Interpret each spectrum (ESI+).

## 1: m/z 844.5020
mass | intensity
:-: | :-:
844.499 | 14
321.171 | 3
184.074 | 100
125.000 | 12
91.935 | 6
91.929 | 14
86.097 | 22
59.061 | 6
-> By mass alone: 86.097 C5H12N+, 59.061 C2H7N2+. RT = 7.6 min

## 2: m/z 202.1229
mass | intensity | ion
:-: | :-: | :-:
202.123 | 100 | C13H16NO+ (precursor)
175.095 | 3 | 
174.092 | 43 | C11H12NO+ (loss of C2H4)
173.084 | 1 | 
145.089 | 1 | 
-> [M+H]+ of C13H15NO; best candidate, uncertain: 6-ethoxy-2,4-dimethylquinoline, CCOc1ccc2nc(C)cc(C)c2c1. Likely class: Quinolines and derivatives. Estimated probability 0.67. RT = 7.6 min.
Ranked candidates for C13H15NO [M+H]+: 6-ethoxy-2,4-dimethylquinoline, CCOc1ccc2nc(C)cc(C)c2c1: 0.67; none of these: 0.33

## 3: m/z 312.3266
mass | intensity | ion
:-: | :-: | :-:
312.327 | 100 | C20H42NO+ (precursor)
263.085 | 2 | 
91.934 | 2 | 
91.929 | 4 | 
88.113 | 2 | C5H14N+
85.102 | 3 | C6H13+
71.086 | 4 | C5H11+
70.089 | 1 | 
60.045 | 18 | C2H6NO+
57.071 | 9 | C4H9+
-> Tentatively N-octadecylacetamide, CCCCCCCCCCCCCCCCCCNC(C)=O or a related isomer (C20H41NO, [M+H]+). Estimated probability 0.51. RT = 7.7 min.
Ranked candidates for C20H41NO [M+H]+: N-octadecylacetamide, CCCCCCCCCCCCCCCCCCNC(C)=O: 0.40; none of these: 0.60

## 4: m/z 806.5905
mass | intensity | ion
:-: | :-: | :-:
741.522 | 3 | 
689.440 | 3 | 
295.020 | 2 | 
259.134 | 2 | 
236.954 | 2 | 
184.074 | 100 | 
125.000 | 10 | C2H6O4P+
106.146 | 2 | 
91.932 | 13 | 
86.097 | 23 | C5H12N+
59.061 | 5 | 
-> Tentatively the lipid PC 35:1;O2 (C43H84NO10P, [M+H]+). Estimated probability 0.56. RT = 7.7 min

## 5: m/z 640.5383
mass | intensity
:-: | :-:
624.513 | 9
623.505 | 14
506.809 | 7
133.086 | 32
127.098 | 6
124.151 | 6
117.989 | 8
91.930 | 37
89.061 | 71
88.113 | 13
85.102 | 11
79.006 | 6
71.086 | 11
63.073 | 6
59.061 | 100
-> Composition C34H74NO9+; not identified further. This scan alone may not settle the call. RT = 7.7 min

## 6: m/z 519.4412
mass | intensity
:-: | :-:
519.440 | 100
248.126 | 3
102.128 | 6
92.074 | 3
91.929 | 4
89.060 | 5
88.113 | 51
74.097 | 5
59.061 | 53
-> Composition C31H60NaO4+; not identified further. This ion alone may not settle the call. Much of the strong signal is not assigned to this ion. RT = 7.7 min

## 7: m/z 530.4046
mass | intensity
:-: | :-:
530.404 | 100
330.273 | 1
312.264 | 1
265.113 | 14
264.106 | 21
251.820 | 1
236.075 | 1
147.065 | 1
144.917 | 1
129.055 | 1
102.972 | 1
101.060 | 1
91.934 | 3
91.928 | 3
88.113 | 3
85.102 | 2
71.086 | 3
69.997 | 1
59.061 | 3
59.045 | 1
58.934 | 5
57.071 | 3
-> By mass alone: 88.113 C5H14N+, 85.102 C6H13+, 71.086 C5H11+, 59.061 C2H7N2+, 57.071 C4H9+. RT = 7.7 min

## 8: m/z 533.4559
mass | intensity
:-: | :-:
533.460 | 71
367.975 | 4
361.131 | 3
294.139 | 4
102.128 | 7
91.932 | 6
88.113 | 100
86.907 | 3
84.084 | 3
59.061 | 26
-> By mass alone: 102.128 C6H16N+, 88.113 C5H14N+, 59.061 C2H7N2+. RT = 7.8 min

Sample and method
Organism: Homo sapiens
Instrument: Q-Exactive
Preparation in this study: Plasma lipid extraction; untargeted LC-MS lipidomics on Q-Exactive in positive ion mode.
Clinical group: normal control
Material: plasma
Method: positive mode LC-MS, Q-Exactive
Dataset: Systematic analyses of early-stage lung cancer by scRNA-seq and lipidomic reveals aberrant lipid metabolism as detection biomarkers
